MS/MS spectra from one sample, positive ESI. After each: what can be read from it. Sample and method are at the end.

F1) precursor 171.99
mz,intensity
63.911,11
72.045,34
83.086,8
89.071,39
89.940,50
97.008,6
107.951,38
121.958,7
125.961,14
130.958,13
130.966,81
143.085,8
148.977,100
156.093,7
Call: Reads as inorganic or metal-containing ion. It comes off at 3.5 min.

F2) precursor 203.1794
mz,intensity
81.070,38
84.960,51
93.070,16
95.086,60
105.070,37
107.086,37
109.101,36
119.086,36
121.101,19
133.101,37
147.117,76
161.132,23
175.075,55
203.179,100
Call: By mass alone: 119.086 C9H11+, 109.101 C8H13+, 107.086 C8H11+, 105.070 C8H9+, 95.086 C7H11+, 93.070 C7H9+, 81.070 C6H9+. It comes off at 3.5 min.

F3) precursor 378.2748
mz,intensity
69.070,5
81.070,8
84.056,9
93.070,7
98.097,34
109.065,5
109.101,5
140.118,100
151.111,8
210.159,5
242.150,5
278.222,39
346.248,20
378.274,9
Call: By mass alone: 140.118 C7H14N3+, 109.065 C7H9O+, 98.097 C6H12N+, 93.070 C7H9+, 84.056 C3H6N3+, 81.070 C6H9+. It comes off at 3.5 min.

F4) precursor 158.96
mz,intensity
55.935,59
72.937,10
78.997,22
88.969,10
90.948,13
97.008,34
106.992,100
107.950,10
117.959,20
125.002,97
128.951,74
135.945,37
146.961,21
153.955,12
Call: Reads as inorganic or metal-containing ion. It comes off at 3.5 min.

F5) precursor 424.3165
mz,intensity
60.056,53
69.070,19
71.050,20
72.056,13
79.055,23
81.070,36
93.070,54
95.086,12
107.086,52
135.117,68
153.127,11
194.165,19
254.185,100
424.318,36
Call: By mass alone: 153.127 C10H17O+, 107.086 C8H11+, 95.086 C7H11+, 93.070 C7H9+, 81.070 C6H9+, 79.055 C6H7+, 71.050 C4H7O+, 69.070 C5H9+. It comes off at 3.5 min.

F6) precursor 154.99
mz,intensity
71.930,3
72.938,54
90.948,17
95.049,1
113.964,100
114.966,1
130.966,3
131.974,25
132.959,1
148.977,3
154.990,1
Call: Reads as inorganic or metal-containing ion. It comes off at 3.6 min.

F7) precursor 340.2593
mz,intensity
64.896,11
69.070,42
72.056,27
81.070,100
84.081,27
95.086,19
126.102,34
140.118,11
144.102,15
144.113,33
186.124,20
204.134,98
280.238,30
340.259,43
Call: By mass alone: 144.113 C6H14N3O+, 140.118 C7H14N3+, 126.102 C6H12N3+, 95.086 C7H11+, 84.081 C5H10N+, 81.070 C6H9+, 69.070 C5H9+. Often a marker: 84.081 (lysine or pipecolate immonium); isomers are possible. It comes off at 3.6 min.

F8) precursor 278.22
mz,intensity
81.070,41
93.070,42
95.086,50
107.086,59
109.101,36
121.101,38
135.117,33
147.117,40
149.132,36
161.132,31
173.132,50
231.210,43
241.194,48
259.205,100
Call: Best ion formula, uncertain: C18H29O2+. The selected precursor is its M+1 isotope peak. It comes off at 3.6 min.

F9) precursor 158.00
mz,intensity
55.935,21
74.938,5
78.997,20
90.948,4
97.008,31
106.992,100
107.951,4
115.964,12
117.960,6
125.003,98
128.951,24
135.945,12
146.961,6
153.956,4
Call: Reads as inorganic or metal-containing ion. It comes off at 3.6 min.

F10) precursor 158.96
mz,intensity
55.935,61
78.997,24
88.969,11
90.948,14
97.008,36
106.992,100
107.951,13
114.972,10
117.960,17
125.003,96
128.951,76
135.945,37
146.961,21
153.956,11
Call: Reads as inorganic or metal-containing ion. It comes off at 3.6 min.

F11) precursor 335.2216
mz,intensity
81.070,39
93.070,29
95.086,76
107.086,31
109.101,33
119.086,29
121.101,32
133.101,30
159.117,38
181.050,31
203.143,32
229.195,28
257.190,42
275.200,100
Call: By mass alone: 119.086 C9H11+, 109.101 C8H13+, 107.086 C8H11+, 95.086 C7H11+, 93.070 C7H9+, 81.070 C6H9+. It comes off at 3.6 min.

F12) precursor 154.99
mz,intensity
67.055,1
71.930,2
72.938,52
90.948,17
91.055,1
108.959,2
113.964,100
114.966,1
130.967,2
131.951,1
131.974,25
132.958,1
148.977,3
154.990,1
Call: Reads as inorganic or metal-containing ion. It comes off at 3.6 min.

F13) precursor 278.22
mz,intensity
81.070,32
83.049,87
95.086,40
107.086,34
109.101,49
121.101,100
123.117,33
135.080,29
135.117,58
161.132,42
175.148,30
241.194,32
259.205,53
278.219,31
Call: By mass alone: 109.101 C8H13+, 95.086 C7H11+, 83.049 C5H7O+, 81.070 C6H9+. It comes off at 3.6 min.

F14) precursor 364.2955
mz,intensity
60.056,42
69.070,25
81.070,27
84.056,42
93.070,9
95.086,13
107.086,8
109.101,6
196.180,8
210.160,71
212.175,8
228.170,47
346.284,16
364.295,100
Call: By mass alone: 109.101 C8H13+, 107.086 C8H11+, 95.086 C7H11+, 93.070 C7H9+, 84.056 C3H6N3+, 81.070 C6H9+, 69.070 C5H9+. It comes off at 3.6 min.

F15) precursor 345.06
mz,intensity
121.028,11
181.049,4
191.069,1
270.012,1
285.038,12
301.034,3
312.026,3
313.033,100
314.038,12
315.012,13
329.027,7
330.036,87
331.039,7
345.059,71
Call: Unassigned. It comes off at 3.6 min.

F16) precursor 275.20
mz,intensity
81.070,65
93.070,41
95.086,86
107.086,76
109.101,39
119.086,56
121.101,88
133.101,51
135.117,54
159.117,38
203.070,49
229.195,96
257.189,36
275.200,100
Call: By mass alone: 119.086 C9H11+, 109.101 C8H13+, 107.086 C8H11+, 95.086 C7H11+, 93.070 C7H9+, 81.070 C6H9+. It comes off at 3.7 min.

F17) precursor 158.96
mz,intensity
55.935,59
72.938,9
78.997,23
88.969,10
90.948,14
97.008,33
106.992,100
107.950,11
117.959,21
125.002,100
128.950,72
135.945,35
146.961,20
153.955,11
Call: Reads as inorganic or metal-containing ion. It comes off at 3.7 min.

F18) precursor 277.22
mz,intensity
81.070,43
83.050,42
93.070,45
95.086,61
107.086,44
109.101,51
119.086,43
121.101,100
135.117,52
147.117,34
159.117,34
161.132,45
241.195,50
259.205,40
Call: Unknown. It comes off at 3.7 min.

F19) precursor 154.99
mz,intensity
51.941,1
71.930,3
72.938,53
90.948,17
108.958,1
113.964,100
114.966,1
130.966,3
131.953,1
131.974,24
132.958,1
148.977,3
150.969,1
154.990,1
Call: Reads as inorganic or metal-containing ion. It comes off at 3.7 min.

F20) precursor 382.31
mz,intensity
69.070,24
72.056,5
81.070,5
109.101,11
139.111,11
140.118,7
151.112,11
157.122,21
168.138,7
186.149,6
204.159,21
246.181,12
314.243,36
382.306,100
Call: By mass alone: 140.118 C7H14N3+, 109.101 C8H13+, 81.070 C6H9+, 69.070 C5H9+. It comes off at 3.7 min.

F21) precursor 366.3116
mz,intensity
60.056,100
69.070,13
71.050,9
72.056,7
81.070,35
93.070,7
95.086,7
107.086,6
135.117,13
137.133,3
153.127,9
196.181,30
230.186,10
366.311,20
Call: By mass alone: 107.086 C8H11+, 95.086 C7H11+, 93.070 C7H9+, 81.070 C6H9+, 71.050 C4H7O+, 69.070 C5H9+. It comes off at 3.7 min.

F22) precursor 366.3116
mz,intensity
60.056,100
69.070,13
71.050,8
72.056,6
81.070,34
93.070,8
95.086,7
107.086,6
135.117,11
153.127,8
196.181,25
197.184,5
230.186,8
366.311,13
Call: By mass alone: 107.086 C8H11+, 95.086 C7H11+, 93.070 C7H9+, 81.070 C6H9+, 71.050 C4H7O+, 69.070 C5H9+. It comes off at 3.7 min.

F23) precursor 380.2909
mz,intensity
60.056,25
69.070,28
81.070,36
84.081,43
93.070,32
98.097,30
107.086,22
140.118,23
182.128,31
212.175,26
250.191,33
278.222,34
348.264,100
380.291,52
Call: By mass alone: 140.118 C7H14N3+, 107.086 C8H11+, 98.097 C6H12N+, 93.070 C7H9+, 84.081 C5H10N+, 81.070 C6H9+, 69.070 C5H9+. Often a marker: 84.081 (lysine or pipecolate immonium); isomers are possible. It comes off at 3.7 min.

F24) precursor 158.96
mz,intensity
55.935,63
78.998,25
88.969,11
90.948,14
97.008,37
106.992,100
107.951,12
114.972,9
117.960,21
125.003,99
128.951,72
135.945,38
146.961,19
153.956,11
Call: Reads as inorganic or metal-containing ion. It comes off at 3.7 min.

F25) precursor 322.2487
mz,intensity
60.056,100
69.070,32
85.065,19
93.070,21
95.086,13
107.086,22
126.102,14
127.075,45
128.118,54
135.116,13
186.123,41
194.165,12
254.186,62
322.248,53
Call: By mass alone: 128.118 C6H14N3+, 126.102 C6H12N3+, 107.086 C8H11+, 95.086 C7H11+, 93.070 C7H9+, 85.065 C5H9O+, 69.070 C5H9+. It comes off at 3.7 min.

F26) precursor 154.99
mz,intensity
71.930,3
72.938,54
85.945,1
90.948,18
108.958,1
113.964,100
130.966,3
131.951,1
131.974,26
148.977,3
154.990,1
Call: Reads as inorganic or metal-containing ion. It comes off at 3.7 min.

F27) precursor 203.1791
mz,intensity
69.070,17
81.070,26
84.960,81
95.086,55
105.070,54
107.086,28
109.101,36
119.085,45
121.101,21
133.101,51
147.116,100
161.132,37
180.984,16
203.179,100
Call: By mass alone: 119.085 C9H11+, 109.101 C8H13+, 107.086 C8H11+, 105.070 C8H9+, 95.086 C7H11+, 81.070 C6H9+, 69.070 C5H9+. It comes off at 3.7 min.

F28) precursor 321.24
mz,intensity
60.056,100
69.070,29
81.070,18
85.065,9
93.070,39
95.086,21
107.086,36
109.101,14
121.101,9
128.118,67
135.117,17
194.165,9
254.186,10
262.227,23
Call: By mass alone: 128.118 C6H14N3+, 109.101 C8H13+, 107.086 C8H11+, 95.086 C7H11+, 93.070 C7H9+, 85.065 C5H9O+, 81.070 C6H9+, 69.070 C5H9+. It comes off at 3.7 min.

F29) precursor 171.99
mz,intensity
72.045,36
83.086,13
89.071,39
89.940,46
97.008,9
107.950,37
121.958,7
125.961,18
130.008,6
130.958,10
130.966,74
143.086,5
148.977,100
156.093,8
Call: Reads as inorganic or metal-containing ion. It comes off at 3.8 min.

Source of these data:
Species: Euphorbiaceae
Mass spectrometer: Q-Exactive Plus
Preparation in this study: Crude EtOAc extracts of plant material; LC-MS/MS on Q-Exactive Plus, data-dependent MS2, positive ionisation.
This injection: method: Q-Exactive Plus, ddMS2, positive mode; setting: New Caledonia; material: plant crude extract; extract: ethyl acetate
Title: New Caledonian Euphorbiaceae part2
